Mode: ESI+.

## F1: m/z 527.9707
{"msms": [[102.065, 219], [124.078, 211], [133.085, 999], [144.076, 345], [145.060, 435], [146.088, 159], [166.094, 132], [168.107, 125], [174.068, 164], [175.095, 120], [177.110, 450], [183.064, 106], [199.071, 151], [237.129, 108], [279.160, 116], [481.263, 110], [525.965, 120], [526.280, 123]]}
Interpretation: Fragments with one fitting formula: 145.060 C5H9N2O3+, 144.076 C5H10N3O2+, 133.085 C6H13O3+, 102.065 C3H8N3O+. Possible markers: 133.085 (polyethylene glycol unit). Observed at 3.0 min.

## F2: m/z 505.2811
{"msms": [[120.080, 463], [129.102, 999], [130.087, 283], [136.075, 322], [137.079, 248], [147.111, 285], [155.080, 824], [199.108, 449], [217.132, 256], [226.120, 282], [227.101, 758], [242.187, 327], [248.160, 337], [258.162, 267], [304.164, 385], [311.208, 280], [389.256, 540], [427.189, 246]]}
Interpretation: Fragments with one fitting formula: 147.111 C6H15N2O2+, 136.075 C8H10NO+, 129.102 C6H13N2O+, 120.080 C8H10N+. Possible markers: 136.075 (tyrosine immonium), 120.080 (phenylalanine immonium). Observed at 2.7 min.

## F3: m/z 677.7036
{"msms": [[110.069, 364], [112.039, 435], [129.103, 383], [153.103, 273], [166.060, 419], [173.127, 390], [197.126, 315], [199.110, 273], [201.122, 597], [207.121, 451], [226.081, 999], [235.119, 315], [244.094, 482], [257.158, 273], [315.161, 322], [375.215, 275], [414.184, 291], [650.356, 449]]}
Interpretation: Fragments with one fitting formula: 112.039 C5H6NO2+. Observed at 2.7 min.

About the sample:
Species: Homo sapiens
MS platform: maXis
Method: organic extract, maXis
Material: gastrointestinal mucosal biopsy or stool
Project: Human dataset
MassIVE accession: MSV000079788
